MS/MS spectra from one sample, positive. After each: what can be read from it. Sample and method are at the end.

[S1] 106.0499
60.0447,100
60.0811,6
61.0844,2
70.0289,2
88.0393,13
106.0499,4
Likely SERINE, NC(CO)C(=O)O (C3H7NO3, [M+H]+). Likely class: Carboxylic acids and derivatives. Estimated probability 0.81. Elutes at 25 s.
Candidates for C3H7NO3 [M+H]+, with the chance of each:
- SERINE, NC(CO)C(=O)O: 81%
- none of these: 19%
Peak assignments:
- 60.0447: C2H6NO+
- 88.0393: C3H6NO2+
- 106.0499: C3H8NO3+ precursor

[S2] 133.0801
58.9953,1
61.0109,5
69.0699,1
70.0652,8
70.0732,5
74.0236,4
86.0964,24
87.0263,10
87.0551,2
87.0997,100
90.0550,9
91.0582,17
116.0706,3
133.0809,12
Composition C4H10N3O2+; not identified further. The selected precursor is its M+1 isotope peak. Elutes at 25 s.

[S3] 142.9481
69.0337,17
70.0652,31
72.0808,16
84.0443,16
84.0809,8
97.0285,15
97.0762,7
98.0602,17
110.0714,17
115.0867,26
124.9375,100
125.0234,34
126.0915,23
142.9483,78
Losses from the precursor: H2O to 124.9375. Formula: undetermined. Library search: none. Elutes at 25 s.

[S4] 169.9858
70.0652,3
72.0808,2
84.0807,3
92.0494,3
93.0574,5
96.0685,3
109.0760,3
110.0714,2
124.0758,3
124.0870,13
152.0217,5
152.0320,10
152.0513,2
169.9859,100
Formula: undetermined. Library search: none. Elutes at 25 s.

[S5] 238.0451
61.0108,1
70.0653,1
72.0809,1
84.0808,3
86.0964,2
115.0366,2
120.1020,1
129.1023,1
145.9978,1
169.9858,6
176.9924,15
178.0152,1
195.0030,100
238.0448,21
Tentatively glycerol-3-phosphoethanolamine, NCCOP(=O)(O)OCC(O)CO (C5H14NO6P, [M+Na]+). Likely class: Glycerophospholipids. Estimated probability 0.61. Elutes at 26 s.
Candidates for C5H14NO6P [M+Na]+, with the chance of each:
- glycerol-3-phosphoethanolamine, NCCOP(=O)(O)OCC(O)CO: 61%
- none of these: 39%
Peak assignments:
- 176.9924: C3H7NaO5P+
- 195.0030: C3H9NaO6P+
- 238.0448: C5H14NNaO6P+ precursor

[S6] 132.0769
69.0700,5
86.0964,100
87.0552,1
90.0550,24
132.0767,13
Composition C4H10N3O2+; not identified further. Some main peaks are unassigned, so the spectrum may be mixed. Elutes at 26 s.

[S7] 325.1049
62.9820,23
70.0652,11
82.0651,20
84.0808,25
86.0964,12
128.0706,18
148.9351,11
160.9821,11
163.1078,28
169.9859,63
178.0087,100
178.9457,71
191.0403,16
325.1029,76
Small ions: 163.1078 C6H15N2O3+, 128.0706 C6H10NO2+, 86.0964 C5H12N+, 84.0808 C5H10N+, 82.0651 C5H8N+, 70.0652 C4H8N+. Formula: undetermined. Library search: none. Elutes at 27 s.

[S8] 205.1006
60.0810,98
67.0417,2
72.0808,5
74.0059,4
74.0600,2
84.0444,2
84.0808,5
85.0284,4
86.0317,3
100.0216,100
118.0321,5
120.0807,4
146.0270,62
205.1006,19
Best ion formula, uncertain: C8H17N2O2S+. Likely class: Carboxylic acids and derivatives. Estimated probability 0.69. Elutes at 27 s.
Candidates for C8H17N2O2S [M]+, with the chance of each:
- C[N+](C)(C)CC1NC(C(=O)O)CS1 (in silico): 17%
- none of these: 83%
Peak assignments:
- 60.0810: C3H10N+
- 72.0808: C4H10N+
- 84.0808: C5H10N+
- 85.0284: C4H5O2+
- 100.0216: C4H6NS+
- 118.0321: C4H8NOS+
- 120.0807: C8H10N+
- 146.0270: C5H8NO2S+
- 205.1006: C8H17N2O2S+ precursor

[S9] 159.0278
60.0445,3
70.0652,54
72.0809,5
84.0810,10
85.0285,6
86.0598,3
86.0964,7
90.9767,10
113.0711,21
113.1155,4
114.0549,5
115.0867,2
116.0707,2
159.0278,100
Best ion formula, uncertain: C5H4N4NaO+. Possibly formed in the source. Elutes at 28 s.

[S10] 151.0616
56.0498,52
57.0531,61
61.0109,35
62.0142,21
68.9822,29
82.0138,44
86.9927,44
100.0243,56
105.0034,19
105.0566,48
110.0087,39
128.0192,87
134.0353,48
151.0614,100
Composition C5H12NO2S+; not identified further. The selected precursor is its M+1 isotope peak. Elutes at 28 s.

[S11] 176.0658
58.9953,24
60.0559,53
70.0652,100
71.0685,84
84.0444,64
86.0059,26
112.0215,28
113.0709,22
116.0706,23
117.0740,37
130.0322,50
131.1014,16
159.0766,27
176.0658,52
Small ions: 113.0709 C5H9N2O+. Formula: undetermined. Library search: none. Elutes at 29 s.

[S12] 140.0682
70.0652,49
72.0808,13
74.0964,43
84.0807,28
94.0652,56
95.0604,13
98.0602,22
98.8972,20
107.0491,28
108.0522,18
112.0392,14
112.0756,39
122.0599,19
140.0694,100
Best ion formula, uncertain: C5H11NNaO2+. Elutes at 31 s.

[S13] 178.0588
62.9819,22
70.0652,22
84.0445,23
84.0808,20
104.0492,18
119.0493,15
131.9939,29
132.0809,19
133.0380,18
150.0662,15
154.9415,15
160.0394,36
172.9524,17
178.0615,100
Losses from the precursor: CH3NO to 133.0380. Small ions: 84.0445 C4H6NO+, 70.0652 C4H8N+. Formula: undetermined. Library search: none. Elutes at 32 s.

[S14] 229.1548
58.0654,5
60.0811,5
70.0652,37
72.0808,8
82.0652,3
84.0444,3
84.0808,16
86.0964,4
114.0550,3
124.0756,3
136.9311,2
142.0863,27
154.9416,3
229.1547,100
Tentatively Tmap, CC(C(=O)N1CCCC1C(=O)[O-])[N+](C)(C)C (C11H21N2O3, [M]+). Likely class: Carboxylic acids and derivatives. Estimated probability 0.67. Elutes at 32 s.
Candidates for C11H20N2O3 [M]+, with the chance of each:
- Tmap, CC(C(=O)N1CCCC1C(=O)[O-])[N+](C)(C)C: 67%
- none of these: 33%
Peak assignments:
- 58.0654: C3H8N+
- 60.0811: C3H10N+
- 70.0652: C4H8N+
- 72.0808: C4H10N+
- 82.0652: C5H8N+
- 84.0444: C4H6NO+
- 84.0808: C5H10N+
- 86.0964: C5H12N+
- 114.0550: C5H8NO2+
- 124.0756: C7H10NO+
- 142.0863: C7H12NO2+
- 229.1547: C11H21N2O3+ precursor

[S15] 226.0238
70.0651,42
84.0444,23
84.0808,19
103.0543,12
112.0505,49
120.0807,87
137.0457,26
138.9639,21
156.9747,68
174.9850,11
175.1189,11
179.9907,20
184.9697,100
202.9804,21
Small ions: 137.0457 C5H5N4O+, 112.0505 C4H6N3O+. Formula: undetermined. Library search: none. Elutes at 34 s.

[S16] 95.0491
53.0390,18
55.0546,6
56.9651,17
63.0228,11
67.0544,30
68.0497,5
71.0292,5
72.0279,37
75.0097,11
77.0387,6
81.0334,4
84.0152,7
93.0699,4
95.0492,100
Composition C6H7O+; not identified further. This scan alone may not settle the call. Elutes at 36 s.

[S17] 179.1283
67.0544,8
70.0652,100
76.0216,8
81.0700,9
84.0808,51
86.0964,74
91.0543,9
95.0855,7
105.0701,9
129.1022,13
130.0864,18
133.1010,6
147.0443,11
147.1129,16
Small ions: 147.1129 C6H15N2O2+, 86.0964 C5H12N+, 84.0808 C5H10N+, 70.0652 C4H8N+. Candidate ion formulas, none certain: C9H15N4+ 0.18. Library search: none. Elutes at 37 s.

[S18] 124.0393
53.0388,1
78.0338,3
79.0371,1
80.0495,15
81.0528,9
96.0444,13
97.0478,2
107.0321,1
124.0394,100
Likely nicotinic acid, O=C(O)c1cccnc1 (C6H5NO2, [M+H]+). Likely class: Pyridines and derivatives. Estimated probability 0.86. Elutes at 38 s.
Candidates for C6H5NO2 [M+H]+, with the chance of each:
- nicotinic acid, O=C(O)c1cccnc1: 86%
- none of these: 14%
Peak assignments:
- 78.0338: C5H4N+
- 80.0495: C5H6N+
- 96.0444: C5H6NO+
- 124.0394: C6H6NO2+ precursor

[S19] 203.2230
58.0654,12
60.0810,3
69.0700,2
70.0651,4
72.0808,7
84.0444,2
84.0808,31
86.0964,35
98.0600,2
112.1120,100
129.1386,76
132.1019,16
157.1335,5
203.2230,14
Composition C10H27N4+; not identified further. Likely class: Organonitrogen compounds. Estimated probability 1.00. Elutes at 41 s.
Peak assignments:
- 58.0654: C3H8N+
- 72.0808: C4H10N+
- 84.0808: C5H10N+
- 86.0964: C5H12N+
- 129.1386: C7H17N2+
- 203.2230: C10H27N4+ precursor

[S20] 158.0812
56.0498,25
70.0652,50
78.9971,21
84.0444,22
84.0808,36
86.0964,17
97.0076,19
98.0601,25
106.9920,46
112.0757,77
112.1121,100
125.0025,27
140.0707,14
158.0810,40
Composition C7H12NO3+; not identified further. Estimated probability 0.94. Elutes at 42 s.
Peak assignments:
- 56.0498: C3H6N+
- 70.0652: C4H8N+
- 84.0444: C4H6NO+
- 84.0808: C5H10N+
- 86.0964: C5H12N+
- 98.0601: C5H8NO+
- 112.0757: C6H10NO+
- 140.0707: C7H10NO2+
- 158.0810: C7H12NO3+ precursor

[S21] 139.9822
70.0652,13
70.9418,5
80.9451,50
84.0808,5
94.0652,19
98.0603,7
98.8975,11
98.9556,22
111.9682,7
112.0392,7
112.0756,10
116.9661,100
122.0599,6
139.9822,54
Reads as inorganic or metal-containing ion. Estimated probability 0.80. Elutes at 43 s.

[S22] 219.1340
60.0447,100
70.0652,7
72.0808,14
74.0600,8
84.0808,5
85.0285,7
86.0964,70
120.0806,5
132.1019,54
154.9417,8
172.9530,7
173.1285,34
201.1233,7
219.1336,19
Ion C9H19N2O4+, likely [M+H]+ of C9H18N2O4; structure open. Likely class: Carboxylic acids and derivatives. Estimated probability 0.99. Elutes at 44 s.
Candidates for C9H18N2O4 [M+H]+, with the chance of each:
- Serylleucine, CC(C)CC(NC(=O)C(N)CO)C(=O)O: 30%
- Ser-Ile, CCC(C)C(NC(=O)C(N)CO)C(=O)O: 13%
- none of these: 57%
Peak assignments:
- 60.0447: C2H6NO+
- 70.0652: C4H8N+
- 72.0808: C4H10N+
- 74.0600: C3H8NO+
- 84.0808: C5H10N+
- 85.0285: C4H5O2+
- 86.0964: C5H12N+
- 120.0806: C8H10N+
- 132.1019: C6H14NO2+
- 173.1285: C8H17N2O2+
- 201.1233: C9H17N2O3+
- 219.1336: C9H19N2O4+ precursor

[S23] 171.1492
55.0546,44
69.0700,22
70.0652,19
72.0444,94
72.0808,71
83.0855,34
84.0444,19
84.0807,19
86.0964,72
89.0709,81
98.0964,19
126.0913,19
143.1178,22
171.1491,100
Ion C9H19N2O+, likely [M+H]+ of C9H18N2O; structure open. Estimated probability 0.86. Elutes at 46 s.
Candidates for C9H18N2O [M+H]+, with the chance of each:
- 3-Cyclohexyl-1,1-dimethylurea, CN(C)C(=O)NC1CCCCC1: 19%
- none of these: 81%
Peak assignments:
- 55.0546: C4H7+
- 69.0700: C5H9+
- 70.0652: C4H8N+
- 72.0444: C3H6NO+
- 72.0808: C4H10N+
- 83.0855: C6H11+
- 84.0444: C4H6NO+
- 84.0807: C5H10N+
- 86.0964: C5H12N+
- 89.0709: C3H9N2O+
- 98.0964: C6H12N+
- 126.0913: C7H12NO+
- 143.1178: C7H15N2O+
- 171.1491: C9H19N2O+ precursor

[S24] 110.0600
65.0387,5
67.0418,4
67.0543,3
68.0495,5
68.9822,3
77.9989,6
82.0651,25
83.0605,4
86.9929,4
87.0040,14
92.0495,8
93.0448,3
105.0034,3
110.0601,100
Best ion formula, uncertain: C6H8NO+. Estimated probability 0.89. Elutes at 46 s.
Peak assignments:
- 65.0387: C5H5+
- 67.0543: C5H7+
- 68.0495: C4H6N+
- 82.0651: C5H8N+
- 92.0495: C6H6N+
- 110.0601: C6H8NO+ precursor

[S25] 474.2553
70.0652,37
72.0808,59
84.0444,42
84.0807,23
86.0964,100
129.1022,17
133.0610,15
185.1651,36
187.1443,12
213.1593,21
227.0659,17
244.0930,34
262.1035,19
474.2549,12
Best ion formula, uncertain: C20H36N5O8+. This spectrum alone may not be enough to confirm it. Estimated probability 0.67. Elutes at 47 s.
Peak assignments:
- 70.0652: C4H8N+
- 72.0808: C4H10N+
- 84.0444: C4H6NO+
- 84.0807: C5H10N+
- 86.0964: C5H12N+
- 129.1022: C6H13N2O+
- 133.0610: C4H9N2O3+
- 185.1651: C10H21N2O+
- 187.1443: C9H19N2O2+
- 213.1593: C11H21N2O2+
- 227.0659: C9H11N2O5+
- 244.0930: C9H14N3O5+
- 262.1035: C9H16N3O6+
- 474.2549: C20H36N5O8+ precursor

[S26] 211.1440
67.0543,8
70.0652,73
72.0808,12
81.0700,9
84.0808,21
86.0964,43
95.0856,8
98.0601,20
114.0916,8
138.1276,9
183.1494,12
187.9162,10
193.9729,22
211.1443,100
[M+H]+ of C11H18N2O2; probably Cyclo(proline-leucine), CC(C)CC1NC(=O)C2CCCN2C1=O or a near isomer. Likely class: Carboxylic acids and derivatives. Estimated probability 0.86. Elutes at 48 s.
Candidates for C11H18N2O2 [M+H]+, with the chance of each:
- Cyclo(proline-leucine), CC(C)CC1NC(=O)C2CCCN2C1=O: 36%
- none of these: 64%
Peak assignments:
- 67.0543: C5H7+
- 70.0652: C4H8N+
- 72.0808: C4H10N+
- 81.0700: C6H9+
- 84.0808: C5H10N+
- 86.0964: C5H12N+
- 95.0856: C7H11+
- 98.0601: C5H8NO+
- 114.0916: C6H12NO+
- 138.1276: C9H16N+
- 183.1494: C10H19N2O+
- 211.1443: C11H19N2O2+ precursor

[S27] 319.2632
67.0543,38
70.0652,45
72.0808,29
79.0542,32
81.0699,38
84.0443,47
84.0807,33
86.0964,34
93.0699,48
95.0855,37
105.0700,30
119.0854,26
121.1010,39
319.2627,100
Small ions: 121.1010 C9H13+, 119.0854 C9H11+, 105.0700 C8H9+, 95.0855 C7H11+, 93.0699 C7H9+, 86.0964 C5H12N+, 84.0807 C5H10N+, 84.0443 C4H6NO+, 81.0699 C6H9+, 79.0542 C6H7+, 72.0808 C4H10N+, 70.0652 C4H8N+, 67.0543 C5H7+. Formula: undetermined. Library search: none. Elutes at 48 s.

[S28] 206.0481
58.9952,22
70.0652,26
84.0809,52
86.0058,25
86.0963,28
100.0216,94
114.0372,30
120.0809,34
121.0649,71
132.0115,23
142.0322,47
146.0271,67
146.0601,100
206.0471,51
Ion C7H12NO4S+, likely [M+H]+ of C7H11NO4S; structure open. Likely class: Carboxylic acids and derivatives. Estimated probability 0.77. Elutes at 49 s.
Candidates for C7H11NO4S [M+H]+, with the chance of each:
- Telmesteine, CCOC(=O)N1CSCC1C(=O)O: 28%
- none of these: 72%
Peak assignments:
- 58.9952: C2H3S+
- 70.0652: C4H8N+
- 84.0809: C5H10N+
- 86.0058: C3H4NS+
- 86.0963: C5H12N+
- 100.0216: C4H6NS+
- 114.0372: C5H8NS+
- 132.0115: C4H6NO2S+
- 142.0322: C6H8NOS+
- 146.0271: C5H8NO2S+
- 206.0471: C7H12NO4S+ precursor

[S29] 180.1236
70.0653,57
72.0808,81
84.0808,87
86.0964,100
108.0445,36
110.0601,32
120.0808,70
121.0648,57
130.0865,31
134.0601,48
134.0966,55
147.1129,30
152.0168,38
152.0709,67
Small ions: 86.0964 C5H12N+, 72.0808 C4H10N+. Formula: undetermined. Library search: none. Elutes at 49 s.

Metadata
Species: Mus musculus
Acquired on: Q Exactive
Setting: ileum
Material: small intestine tissue
Health: Chagas disease
Treatment: Trypanosoma cruzi infection
Time: 12 days post infection
Method: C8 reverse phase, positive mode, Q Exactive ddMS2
Distance from anus: 10 cm
Dataset: Mice GIMap Small-Intestine Positive
MassIVE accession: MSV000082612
